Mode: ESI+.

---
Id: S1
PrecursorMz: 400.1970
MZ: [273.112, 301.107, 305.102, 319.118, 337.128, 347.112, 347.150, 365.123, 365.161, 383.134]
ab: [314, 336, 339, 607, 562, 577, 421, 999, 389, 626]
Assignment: Ion C19H30NO8+, likely [M+NH4]+ of C19H26O8; structure open. RT 4.2 min.
Annotated peaks: 365.161 C19H25O7+ (H2O + NH3 lost) | 347.150 C19H23O6+ (2 H2O + NH3 lost) | 319.118 C17H19O6+ (C2H11NO2 lost) | 305.102 C16H17O6+ (C3H13NO2 lost) | 301.107 C17H17O5+ (C2H13NO3 lost) | 273.112 C16H17O4+

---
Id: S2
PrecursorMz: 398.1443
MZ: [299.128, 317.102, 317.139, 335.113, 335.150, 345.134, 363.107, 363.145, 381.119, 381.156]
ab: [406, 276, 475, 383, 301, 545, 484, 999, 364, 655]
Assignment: Composition C18H24NO9+; not identified further. RT 4.1 min.

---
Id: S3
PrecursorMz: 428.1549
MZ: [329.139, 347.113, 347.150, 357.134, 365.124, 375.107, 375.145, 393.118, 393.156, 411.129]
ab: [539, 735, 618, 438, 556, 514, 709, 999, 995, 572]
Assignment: Ion C19H26NO10+, likely [M+NH4]+ of C19H22O10; structure open. RT 4.1 min.
Annotated peaks: 411.129 C19H23O10+ (NH3 lost) | 365.124 C18H21O8+ (CH5NO2 lost) | 347.113 C18H19O7+ (CH7NO3 lost)

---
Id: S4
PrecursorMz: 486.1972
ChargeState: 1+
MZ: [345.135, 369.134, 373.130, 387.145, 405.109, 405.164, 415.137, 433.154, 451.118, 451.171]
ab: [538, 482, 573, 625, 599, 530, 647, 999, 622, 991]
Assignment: Composition C22H32NO11+; not identified further. A better scan would help confirm this. RT 4.1 min.

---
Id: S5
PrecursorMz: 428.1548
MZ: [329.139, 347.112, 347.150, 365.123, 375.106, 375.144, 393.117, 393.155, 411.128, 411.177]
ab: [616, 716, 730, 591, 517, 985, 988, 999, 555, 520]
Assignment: Ion C19H26NO10+, likely [M+NH4]+ of C19H22O10; structure open. RT 4.2 min.

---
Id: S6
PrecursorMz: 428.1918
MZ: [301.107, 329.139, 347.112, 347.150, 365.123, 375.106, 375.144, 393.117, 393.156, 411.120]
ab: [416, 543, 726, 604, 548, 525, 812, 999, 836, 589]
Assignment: Ion C20H30NO9+, likely [M+NH4]+ of C20H26O9; structure open. RT 4.2 min.
Annotated peaks: 393.156 C20H25O8+ (H2O + NH3 lost) | 375.144 C20H23O7+ (2 H2O + NH3 lost) | 365.123 C18H21O8+ (C2H9NO lost) | 347.150 C19H23O6+ (CH7NO3 lost) | 329.139 C19H21O5+ (CH9NO4 lost) | 301.107 C17H17O5+

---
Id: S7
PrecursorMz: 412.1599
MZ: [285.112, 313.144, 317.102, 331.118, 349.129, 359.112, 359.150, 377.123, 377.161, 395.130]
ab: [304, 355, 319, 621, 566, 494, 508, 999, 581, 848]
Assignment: Ion C19H26NO9+, likely [M+NH4]+ of C19H22O9; structure open. RT 4.1 min.
Annotated peaks: 377.123 C19H21O8+ (H2O + NH3 lost) | 349.129 C18H21O7+ (CH5NO2 lost) | 331.118 C18H19O6+ (CH7NO3 lost) | 317.102 C17H17O6+ (C2H9NO3 lost) | 285.112 C17H17O4+

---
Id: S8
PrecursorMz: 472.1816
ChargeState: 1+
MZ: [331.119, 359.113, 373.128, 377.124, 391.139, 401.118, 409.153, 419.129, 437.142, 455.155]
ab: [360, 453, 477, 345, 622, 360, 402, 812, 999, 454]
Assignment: Composition C21H30NO11+; not identified further. RT 4.2 min.
Annotated peaks: 455.155 C21H27O11+ (NH3 lost) | 391.139 C20H23O8+ (CH7NO3 lost) | 377.124 C19H21O8+ (C2H9NO3 lost) | 373.128 C20H21O7+ (CH9NO4 lost) | 359.113 C19H19O7+ | 331.119 C18H19O6+

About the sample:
Source given for the study: environmental samples
MS platform: Q Exactive
Material: seawater dissolved organic matter
Setting: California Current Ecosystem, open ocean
Extract: solid-phase extraction, PPL cartridge
Title: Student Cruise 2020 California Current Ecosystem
